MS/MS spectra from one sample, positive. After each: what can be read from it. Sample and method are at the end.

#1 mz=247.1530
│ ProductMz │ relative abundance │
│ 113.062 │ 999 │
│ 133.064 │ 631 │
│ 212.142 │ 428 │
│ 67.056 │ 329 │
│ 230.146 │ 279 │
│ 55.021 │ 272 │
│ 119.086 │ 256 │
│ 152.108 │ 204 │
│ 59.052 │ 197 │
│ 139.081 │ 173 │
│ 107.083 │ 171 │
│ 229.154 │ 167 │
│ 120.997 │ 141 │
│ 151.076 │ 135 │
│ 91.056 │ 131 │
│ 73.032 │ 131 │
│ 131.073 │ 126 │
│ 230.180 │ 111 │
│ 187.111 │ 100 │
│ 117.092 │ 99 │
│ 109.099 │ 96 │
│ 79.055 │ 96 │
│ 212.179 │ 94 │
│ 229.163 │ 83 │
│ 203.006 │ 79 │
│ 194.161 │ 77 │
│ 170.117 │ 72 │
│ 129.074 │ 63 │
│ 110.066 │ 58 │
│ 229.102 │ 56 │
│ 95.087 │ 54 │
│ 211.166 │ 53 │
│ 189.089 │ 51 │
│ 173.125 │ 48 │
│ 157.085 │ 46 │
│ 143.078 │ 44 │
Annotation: The ion is C12H23O5+. A better scan would help confirm this. Eluted at 0.5 min.

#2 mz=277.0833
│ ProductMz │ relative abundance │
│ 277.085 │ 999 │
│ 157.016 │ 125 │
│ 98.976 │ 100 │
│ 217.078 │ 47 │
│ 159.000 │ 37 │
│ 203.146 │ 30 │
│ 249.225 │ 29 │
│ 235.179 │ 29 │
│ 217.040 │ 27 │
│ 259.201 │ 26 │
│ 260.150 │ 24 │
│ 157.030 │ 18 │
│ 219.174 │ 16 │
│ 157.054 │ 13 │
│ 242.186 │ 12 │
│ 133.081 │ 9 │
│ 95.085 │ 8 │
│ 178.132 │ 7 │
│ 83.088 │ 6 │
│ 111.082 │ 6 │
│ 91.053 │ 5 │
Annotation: Tentative composition C16H14NaO3+. Another ion of the same compound would help confirm this. Eluted at 0.5 min.

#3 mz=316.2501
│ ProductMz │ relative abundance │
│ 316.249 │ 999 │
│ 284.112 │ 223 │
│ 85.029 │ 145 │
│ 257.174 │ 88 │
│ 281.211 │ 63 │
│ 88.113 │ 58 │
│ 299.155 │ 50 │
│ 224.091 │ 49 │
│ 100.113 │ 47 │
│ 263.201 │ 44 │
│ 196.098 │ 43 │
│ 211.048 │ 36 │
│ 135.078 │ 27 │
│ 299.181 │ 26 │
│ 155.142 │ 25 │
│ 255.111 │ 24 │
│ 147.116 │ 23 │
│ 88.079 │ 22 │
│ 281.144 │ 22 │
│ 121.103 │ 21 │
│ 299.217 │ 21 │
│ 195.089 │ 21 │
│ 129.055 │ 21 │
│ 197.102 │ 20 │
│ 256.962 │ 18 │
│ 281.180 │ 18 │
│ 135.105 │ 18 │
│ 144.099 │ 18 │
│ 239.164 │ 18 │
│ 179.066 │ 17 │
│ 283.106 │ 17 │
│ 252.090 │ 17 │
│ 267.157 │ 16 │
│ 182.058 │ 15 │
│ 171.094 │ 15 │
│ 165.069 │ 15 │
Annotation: The ion is C17H34NO4+. A better scan would help confirm this. Eluted at 0.5 min.

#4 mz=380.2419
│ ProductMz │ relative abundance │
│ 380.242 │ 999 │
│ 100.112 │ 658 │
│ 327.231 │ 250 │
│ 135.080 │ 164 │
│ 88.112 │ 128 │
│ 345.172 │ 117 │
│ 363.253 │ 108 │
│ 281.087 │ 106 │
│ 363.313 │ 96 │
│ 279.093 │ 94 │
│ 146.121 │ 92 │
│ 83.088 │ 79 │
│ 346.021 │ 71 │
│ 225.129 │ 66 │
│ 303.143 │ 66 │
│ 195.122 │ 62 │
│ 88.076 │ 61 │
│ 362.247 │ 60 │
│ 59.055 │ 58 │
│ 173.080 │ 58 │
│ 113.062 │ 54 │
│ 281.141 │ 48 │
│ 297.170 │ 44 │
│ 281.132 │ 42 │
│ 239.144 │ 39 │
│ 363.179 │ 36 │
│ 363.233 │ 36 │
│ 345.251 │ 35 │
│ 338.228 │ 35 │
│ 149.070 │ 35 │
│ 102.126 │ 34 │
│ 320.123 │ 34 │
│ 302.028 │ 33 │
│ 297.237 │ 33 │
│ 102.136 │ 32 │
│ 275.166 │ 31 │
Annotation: Tentative composition C21H34NO5+. A better scan would help confirm this. Eluted at 0.5 min.

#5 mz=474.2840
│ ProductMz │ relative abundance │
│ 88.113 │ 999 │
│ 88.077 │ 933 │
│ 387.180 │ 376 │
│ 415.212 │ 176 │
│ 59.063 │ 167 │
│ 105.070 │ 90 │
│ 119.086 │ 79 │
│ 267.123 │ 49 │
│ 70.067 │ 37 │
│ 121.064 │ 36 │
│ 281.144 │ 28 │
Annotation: Precursor loses C3H9N to 415.212. By mass alone: 119.086 C9H11+, 105.070 C8H9+. No formula scored well. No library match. Eluted at 0.5 min.

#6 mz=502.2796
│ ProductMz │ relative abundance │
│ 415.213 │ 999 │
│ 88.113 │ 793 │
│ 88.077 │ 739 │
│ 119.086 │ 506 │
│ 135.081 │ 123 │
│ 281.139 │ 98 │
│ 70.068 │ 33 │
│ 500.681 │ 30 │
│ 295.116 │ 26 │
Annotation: By mass alone: 135.081 C9H11O+, 119.086 C9H11+, 88.077 C4H10NO+. No formula scored well. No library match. Eluted at 0.5 min.

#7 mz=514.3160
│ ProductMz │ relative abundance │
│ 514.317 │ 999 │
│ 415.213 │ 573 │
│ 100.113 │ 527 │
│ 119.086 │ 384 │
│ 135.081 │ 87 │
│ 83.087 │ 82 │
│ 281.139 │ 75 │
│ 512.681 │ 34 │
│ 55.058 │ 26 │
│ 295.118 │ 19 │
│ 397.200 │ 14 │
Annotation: Formula candidates: C30H44NO6+ 0.55. Assuming C30H44NO6+: main product ions: 415.213 C24H31O6+, 281.139 C15H21O5+, 135.081 C9H11O+, 119.086 C9H11+, 100.113 C6H14N+. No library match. Eluted at 0.5 min.

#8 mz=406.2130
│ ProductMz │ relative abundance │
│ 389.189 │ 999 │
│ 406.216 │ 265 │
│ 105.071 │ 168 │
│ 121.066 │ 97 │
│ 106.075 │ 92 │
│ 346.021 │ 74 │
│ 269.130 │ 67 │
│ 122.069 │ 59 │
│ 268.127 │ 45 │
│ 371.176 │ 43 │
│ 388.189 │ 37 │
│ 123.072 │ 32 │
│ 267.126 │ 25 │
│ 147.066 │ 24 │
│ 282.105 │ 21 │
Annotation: Tentative composition C22H30NO6+. The selected precursor is its M+2 isotope peak. Eluted at 0.5 min.

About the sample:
Organism: Homo sapiens
Clinical group: scleroderma with PAH
Treatment: peak exercise
Method: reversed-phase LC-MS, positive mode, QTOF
Material: plasma
Title: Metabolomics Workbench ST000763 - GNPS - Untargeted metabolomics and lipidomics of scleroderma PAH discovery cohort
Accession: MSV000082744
